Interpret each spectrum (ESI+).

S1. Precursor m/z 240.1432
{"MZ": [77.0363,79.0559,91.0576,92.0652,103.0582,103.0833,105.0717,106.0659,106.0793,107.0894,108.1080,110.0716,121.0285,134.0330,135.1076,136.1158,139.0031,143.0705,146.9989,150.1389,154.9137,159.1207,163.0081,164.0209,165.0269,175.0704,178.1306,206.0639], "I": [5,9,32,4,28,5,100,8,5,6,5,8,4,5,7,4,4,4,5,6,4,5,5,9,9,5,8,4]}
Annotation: Small ions: 79.0559 C6H7+. Candidate ion formulas, none certain: C13H22NOS+ (score 0.45, explains 57%). Retention time: 312 s.

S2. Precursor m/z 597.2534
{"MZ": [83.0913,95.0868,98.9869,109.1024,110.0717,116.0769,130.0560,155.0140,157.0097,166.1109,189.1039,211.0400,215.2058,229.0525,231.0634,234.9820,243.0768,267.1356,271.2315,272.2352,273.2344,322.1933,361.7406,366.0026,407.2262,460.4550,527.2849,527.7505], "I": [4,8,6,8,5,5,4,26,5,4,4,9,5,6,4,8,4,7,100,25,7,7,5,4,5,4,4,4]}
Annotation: Small ions: 109.1024 C8H13+, 95.0868 C7H11+. Retention time: 322 s.

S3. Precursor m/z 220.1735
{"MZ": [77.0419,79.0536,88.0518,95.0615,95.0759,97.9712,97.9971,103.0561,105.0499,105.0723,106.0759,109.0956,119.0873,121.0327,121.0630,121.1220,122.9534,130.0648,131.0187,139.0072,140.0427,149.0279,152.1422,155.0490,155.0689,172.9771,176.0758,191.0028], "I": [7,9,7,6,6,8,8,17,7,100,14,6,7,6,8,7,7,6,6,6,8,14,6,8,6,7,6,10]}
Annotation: Candidate ion formulas, none certain: C11H26NOS+ (score 0.24, explains 49%). Retention time: 325 s.

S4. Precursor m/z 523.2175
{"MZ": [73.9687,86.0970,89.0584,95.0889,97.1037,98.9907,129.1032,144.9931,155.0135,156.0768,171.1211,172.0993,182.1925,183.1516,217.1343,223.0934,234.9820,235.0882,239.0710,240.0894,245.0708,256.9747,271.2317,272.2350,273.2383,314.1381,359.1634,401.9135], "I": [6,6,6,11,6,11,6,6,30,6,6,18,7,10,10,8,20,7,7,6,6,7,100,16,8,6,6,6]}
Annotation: Small ions: 89.0584 C4H9O2+, 86.0970 C5H12N+. Retention time: 333 s.

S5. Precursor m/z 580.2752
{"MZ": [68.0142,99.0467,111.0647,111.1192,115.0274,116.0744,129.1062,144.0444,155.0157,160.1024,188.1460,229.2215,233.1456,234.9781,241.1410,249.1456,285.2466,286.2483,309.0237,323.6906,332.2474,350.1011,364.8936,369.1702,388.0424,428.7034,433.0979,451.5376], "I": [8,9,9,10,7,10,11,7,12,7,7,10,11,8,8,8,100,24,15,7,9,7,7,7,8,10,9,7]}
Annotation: Small ions: 111.0647 C4H7N4+, 68.0142 C3H2NO+. Retention time: 341 s.

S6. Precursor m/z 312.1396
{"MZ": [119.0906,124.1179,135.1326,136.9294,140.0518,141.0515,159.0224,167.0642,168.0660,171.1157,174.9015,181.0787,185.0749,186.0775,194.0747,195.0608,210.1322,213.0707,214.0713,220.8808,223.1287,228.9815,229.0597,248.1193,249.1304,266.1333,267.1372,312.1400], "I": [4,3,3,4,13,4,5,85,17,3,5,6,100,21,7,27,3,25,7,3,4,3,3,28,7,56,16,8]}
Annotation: Losses from the precursor: CH2O2 to 266.1333. Candidate ion formulas, none certain: C14H22N3O3S+ (score 0.25, explains 92%). Retention time: 344 s.

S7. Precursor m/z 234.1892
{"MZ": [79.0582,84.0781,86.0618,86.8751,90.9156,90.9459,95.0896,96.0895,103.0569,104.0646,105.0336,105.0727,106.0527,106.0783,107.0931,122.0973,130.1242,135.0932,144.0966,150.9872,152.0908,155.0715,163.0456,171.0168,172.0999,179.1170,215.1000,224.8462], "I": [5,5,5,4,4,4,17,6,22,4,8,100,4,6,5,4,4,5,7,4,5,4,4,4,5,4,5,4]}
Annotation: Candidate ion formulas, none certain: C12H28NOS+ (score 0.19, explains 50%). Retention time: 351 s.

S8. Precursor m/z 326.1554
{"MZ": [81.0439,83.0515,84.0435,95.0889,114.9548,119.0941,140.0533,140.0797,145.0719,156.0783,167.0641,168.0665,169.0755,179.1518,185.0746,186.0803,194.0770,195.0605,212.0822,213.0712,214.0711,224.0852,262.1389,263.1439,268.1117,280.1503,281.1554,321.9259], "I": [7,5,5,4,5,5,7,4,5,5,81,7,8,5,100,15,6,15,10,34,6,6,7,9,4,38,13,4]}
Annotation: Losses from the precursor: CH2O2 to 280.1503. Candidate ion formulas, none certain: C15H24N3O3S+ (score 0.22, explains 94%). Retention time: 366 s.

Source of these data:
Source given for the study: environmental samples
Acquired on: maXis
Preparation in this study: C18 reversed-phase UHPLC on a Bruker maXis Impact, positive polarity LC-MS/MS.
Setting: cave
Material: bacterial isolate
Study: Cave Bacteria Metabolic Profiling
